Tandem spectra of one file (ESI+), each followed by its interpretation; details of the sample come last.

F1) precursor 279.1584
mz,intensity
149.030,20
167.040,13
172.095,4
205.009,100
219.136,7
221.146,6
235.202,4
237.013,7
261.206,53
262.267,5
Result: The ion is C16H23O4+. A better scan would help confirm this. Some main peaks are unassigned, so the spectrum may be mixed. It comes off at 29.8 min.

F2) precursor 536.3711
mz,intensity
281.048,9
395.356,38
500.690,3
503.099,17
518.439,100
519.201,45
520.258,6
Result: The ion is C27H55NO7P+. A better scan would help confirm this. Some main peaks are unassigned, so the spectrum may be mixed. It comes off at 30.3 min.

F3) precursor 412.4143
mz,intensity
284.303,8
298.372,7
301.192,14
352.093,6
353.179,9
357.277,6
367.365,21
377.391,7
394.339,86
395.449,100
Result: Tentative composition C26H54NO2+. A better scan would help confirm this. Some main peaks are unassigned, so the spectrum may be mixed. It comes off at 29.8 min.

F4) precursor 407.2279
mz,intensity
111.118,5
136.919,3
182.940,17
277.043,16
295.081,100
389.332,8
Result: The ion is C20H39O4S2+. A better scan would help confirm this. Some main peaks are unassigned, so the spectrum may be mixed. It comes off at 29.9 min.

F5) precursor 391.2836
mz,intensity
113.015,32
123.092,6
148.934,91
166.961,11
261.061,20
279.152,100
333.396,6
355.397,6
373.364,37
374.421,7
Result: Tentative composition C24H39O4+. Some main peaks are unassigned, so the spectrum may be mixed. It comes off at 30.2 min.

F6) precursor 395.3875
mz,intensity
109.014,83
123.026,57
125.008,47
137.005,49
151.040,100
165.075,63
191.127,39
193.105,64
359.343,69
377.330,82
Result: The ion is C26H51O2+. A better scan would help confirm this. Some main peaks are unassigned, so the spectrum may be mixed. It comes off at 29.6 min.

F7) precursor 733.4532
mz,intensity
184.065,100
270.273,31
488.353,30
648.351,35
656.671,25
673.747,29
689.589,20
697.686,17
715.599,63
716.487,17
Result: Tentative composition C41H65O11+. A better scan would help confirm this. Some main peaks are unassigned, so the spectrum may be mixed. It comes off at 28.9 min.

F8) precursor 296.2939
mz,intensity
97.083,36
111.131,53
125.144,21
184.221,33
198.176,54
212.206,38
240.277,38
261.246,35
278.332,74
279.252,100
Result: The ion is C19H38NO+. A better scan would help confirm this. It comes off at 30.1 min.

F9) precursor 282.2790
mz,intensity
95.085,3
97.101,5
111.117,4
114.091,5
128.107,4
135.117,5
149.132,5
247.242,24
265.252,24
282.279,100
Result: Tentatively the lipid FA 18:1 amide (C18H35NO, [M+H]+). Confidence 0.57. It comes off at 29.4 min.
Peaks: 95.085: C7H11+; 97.101: C7H13+; 111.117: C8H15+; 114.091: C6H12NO+; 128.107: C7H14NO+; 135.117: C10H15+; 149.132: C11H17+; 247.242: C18H31+ loss of H2O + NH3; 265.252: C18H33O+ loss of NH3; 282.279: precursor

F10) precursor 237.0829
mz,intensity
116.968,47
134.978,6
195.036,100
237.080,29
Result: Reads as calcium adduct ion (CaC8H21O3S+). Confidence 0.93. It comes off at 29.3 min.

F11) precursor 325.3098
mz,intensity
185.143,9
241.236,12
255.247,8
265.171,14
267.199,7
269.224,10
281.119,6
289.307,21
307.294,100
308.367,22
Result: The ion is C21H41O2+. A better scan would help confirm this. Some main peaks are unassigned, so the spectrum may be mixed. It comes off at 30.0 min.

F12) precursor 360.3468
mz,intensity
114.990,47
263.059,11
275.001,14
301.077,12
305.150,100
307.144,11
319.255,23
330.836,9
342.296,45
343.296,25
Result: Tentative composition C21H46NO3+. A better scan would help confirm this. It comes off at 28.9 min.

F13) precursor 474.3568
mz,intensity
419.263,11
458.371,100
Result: Tentative composition C29H48NO4+. A better scan would help confirm this. Some main peaks are unassigned, so the spectrum may be mixed. It comes off at 29.3 min.

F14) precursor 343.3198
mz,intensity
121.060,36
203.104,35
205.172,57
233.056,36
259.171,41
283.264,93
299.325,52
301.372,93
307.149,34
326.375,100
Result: Tentative composition C21H43O3+. It comes off at 29.4 min.

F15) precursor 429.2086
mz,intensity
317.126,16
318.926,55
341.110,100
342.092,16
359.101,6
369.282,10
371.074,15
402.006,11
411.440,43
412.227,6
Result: Tentative composition C20H38NaO4S2+. This ion alone may not settle the call. It comes off at 30.1 min.

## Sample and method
Source: Homo sapiens
Acquired on: LTQ Orbitrap Velos
Method: lipidomics, positive mode
Material: Calu-3 2B4 cells
Time: 0 hours
Treatment: icMERS-CoV infection
Data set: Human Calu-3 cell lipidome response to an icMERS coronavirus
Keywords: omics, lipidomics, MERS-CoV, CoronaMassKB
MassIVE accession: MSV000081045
